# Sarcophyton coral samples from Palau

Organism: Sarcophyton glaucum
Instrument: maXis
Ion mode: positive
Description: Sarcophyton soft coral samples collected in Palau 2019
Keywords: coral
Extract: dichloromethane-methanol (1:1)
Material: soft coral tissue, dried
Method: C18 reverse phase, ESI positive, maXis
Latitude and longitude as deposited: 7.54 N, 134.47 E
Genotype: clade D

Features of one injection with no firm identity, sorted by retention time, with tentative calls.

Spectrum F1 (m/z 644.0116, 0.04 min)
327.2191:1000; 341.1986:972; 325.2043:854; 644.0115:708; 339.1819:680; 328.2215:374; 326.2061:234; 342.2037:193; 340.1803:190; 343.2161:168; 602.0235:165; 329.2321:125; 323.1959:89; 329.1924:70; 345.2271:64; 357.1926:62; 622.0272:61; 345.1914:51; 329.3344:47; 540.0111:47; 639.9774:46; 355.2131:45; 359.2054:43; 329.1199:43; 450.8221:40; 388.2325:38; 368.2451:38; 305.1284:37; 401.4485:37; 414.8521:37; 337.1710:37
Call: Likely inorganic or metal-containing ion. A better scan would help confirm this. Estimated probability 0.77.

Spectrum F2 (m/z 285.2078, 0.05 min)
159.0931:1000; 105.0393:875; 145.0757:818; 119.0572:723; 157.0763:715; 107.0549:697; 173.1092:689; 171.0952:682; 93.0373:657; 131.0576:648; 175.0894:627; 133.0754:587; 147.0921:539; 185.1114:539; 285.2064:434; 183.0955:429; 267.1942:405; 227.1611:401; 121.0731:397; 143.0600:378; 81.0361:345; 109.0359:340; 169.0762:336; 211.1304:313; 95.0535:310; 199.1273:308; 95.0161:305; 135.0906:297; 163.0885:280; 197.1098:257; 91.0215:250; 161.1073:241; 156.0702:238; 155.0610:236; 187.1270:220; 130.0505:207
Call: Likely inorganic or metal-containing ion. A better scan would help confirm this. Estimated probability 0.78.

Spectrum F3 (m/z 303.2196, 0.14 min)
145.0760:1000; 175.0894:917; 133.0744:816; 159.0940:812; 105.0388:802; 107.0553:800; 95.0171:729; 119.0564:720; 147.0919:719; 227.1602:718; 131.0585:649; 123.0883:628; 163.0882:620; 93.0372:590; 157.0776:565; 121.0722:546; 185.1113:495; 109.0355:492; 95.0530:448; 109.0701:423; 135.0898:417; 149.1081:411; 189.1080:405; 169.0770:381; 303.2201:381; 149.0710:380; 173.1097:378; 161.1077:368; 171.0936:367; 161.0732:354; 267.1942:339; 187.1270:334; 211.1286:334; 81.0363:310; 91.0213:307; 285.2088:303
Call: Precursor loses H2O to 285.2088. By mass alone: 161.1077 C10H13N2+. No formula scored well. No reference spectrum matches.

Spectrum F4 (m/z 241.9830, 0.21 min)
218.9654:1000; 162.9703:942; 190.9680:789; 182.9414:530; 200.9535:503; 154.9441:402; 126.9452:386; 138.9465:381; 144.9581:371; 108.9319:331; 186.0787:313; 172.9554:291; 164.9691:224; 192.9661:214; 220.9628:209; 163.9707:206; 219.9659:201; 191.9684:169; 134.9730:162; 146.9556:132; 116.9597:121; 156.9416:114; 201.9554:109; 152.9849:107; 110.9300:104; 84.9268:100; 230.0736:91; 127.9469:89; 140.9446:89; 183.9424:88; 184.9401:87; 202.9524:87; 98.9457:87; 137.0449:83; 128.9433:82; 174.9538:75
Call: Likely inorganic or metal-containing ion. Estimated probability 0.80.

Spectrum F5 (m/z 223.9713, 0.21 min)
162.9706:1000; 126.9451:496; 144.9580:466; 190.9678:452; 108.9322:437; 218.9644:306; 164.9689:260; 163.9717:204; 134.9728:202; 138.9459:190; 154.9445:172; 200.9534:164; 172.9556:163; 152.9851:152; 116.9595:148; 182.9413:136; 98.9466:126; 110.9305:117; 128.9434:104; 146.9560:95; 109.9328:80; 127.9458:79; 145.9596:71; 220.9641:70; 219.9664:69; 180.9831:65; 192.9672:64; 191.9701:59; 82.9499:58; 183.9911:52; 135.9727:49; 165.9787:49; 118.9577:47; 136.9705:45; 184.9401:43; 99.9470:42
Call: Likely inorganic or metal-containing ion. Estimated probability 0.80.

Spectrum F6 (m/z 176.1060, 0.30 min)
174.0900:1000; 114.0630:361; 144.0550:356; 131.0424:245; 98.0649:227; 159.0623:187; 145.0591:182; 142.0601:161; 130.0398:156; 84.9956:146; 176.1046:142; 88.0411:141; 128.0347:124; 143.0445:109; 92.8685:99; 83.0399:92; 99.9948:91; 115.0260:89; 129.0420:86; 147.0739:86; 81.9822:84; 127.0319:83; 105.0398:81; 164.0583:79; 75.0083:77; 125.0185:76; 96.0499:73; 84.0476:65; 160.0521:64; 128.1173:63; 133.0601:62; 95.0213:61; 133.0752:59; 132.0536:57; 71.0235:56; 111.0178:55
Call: No formula scored well. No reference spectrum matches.

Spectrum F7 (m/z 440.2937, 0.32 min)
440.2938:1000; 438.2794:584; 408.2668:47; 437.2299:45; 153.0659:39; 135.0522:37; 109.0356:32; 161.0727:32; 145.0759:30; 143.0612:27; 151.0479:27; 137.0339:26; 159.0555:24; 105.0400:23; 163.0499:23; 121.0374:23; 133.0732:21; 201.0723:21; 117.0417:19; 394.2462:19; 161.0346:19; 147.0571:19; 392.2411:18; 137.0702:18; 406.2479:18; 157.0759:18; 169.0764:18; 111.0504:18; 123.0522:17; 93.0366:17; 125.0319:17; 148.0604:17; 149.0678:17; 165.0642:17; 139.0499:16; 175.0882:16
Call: By mass alone: 153.0659 C7H9N2O2+. No formula scored well. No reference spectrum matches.

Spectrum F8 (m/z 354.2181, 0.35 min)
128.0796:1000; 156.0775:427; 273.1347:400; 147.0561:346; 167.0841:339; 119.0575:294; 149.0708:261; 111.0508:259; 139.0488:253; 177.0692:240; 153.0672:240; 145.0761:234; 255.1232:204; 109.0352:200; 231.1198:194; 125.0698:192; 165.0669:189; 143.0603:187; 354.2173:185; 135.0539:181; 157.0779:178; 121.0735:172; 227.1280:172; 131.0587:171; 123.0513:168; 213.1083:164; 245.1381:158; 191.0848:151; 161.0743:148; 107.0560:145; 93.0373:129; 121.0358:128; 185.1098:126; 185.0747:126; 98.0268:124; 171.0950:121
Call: By mass alone: 143.0603 C9H7N2+. No formula scored well. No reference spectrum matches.

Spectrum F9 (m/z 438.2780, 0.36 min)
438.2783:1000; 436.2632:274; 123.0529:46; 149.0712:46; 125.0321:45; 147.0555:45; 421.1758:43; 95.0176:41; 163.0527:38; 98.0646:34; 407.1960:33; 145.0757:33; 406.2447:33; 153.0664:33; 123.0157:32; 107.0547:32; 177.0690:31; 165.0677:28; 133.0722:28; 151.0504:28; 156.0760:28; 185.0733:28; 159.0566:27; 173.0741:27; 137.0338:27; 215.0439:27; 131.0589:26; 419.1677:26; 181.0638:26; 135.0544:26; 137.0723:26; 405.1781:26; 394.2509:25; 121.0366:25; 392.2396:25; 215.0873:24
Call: By mass alone: 153.0664 C7H9N2O2+. No formula scored well. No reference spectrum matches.

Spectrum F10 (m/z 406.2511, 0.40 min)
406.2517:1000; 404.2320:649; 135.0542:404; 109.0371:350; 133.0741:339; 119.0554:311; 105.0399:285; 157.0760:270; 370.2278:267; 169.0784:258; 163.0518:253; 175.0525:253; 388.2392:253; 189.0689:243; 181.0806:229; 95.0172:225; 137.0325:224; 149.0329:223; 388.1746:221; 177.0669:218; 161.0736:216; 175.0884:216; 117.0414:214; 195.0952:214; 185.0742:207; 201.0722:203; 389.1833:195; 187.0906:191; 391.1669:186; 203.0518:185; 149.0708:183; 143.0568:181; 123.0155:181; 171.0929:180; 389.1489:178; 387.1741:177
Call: Precursor loses H2O to 388.2392. No formula scored well. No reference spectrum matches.

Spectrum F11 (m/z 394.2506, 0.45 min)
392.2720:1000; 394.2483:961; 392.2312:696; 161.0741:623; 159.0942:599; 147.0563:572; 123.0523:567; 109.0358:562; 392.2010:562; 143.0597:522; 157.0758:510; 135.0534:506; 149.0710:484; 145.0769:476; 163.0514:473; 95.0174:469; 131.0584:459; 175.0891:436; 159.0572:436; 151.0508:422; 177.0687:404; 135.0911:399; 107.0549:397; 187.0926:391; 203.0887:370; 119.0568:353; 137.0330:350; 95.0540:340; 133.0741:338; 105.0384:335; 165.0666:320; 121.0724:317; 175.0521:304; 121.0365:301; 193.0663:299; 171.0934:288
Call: By mass alone: 135.0911 C8H11N2+. No formula scored well. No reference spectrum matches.

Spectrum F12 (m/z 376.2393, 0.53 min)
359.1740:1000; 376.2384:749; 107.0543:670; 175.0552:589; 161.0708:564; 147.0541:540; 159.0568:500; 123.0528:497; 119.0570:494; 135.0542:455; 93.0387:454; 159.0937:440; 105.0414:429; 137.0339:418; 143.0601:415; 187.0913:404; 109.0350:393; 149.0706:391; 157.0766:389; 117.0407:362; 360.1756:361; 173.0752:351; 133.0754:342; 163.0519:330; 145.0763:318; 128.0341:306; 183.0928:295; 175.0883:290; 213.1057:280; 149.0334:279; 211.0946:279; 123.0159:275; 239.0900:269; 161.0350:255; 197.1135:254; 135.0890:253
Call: By mass alone: 143.0601 C9H7N2+, 128.0341 C5H6NO3+. No formula scored well. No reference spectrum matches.

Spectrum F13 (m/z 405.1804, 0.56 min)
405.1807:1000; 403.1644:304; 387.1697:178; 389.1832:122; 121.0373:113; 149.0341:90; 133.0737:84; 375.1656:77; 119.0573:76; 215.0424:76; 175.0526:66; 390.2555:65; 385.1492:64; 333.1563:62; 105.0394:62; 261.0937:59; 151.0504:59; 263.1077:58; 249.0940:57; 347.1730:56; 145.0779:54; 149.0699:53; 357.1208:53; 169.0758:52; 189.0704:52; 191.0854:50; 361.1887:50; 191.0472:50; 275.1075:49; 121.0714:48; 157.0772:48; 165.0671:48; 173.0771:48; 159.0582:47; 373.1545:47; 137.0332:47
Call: Ion formula probably C24H25N2O4+. A better scan would help confirm this.

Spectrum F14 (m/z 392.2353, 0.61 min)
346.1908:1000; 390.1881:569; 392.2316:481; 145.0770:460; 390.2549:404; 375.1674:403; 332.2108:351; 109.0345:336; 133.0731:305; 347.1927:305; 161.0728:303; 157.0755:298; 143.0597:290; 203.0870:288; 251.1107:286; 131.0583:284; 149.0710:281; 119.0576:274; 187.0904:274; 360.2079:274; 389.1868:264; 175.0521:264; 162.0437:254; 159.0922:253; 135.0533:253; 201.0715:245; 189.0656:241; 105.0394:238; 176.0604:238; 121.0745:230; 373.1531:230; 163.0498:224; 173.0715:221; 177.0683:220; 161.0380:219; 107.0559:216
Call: Precursor loses CH4O to 360.2079. No formula scored well. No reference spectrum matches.

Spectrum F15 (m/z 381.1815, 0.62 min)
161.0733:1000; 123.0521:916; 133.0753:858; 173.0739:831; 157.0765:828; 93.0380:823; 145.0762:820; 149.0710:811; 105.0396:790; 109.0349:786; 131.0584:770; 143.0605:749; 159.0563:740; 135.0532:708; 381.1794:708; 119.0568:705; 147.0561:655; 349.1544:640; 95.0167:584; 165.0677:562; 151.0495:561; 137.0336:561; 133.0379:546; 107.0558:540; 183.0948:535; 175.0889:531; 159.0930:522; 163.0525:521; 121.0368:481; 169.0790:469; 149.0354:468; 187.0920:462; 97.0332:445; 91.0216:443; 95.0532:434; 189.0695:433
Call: C22H25N2O4+; most likely C22H24N2O4 as [M+H]+. No structure assigned. Estimated probability 0.78.
Assigned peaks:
- 381.1794: C22H25N2O4+ precursor
- 349.1544: C21H21N2O3+ loss of CH4O
- 189.0695: C15H9+ loss of C7H16N2O4
- 151.0495: C7H7N2O2+
- 149.0710: C8H9N2O+
- 149.0354: C7H5N2O2+
- 147.0561: C8H7N2O+
- 143.0605: C9H7N2+
- 137.0336: C6H5N2O2+

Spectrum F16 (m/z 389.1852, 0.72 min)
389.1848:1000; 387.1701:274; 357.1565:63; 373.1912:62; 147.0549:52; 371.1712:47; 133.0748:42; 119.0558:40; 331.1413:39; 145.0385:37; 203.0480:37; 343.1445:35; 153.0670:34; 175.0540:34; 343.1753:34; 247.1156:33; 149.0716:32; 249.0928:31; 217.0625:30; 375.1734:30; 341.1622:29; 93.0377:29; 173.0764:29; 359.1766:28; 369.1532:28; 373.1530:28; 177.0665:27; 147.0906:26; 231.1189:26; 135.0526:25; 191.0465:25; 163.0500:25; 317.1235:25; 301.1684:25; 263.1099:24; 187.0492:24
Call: Ion formula probably C24H25N2O3+. May be an in-source fragment.
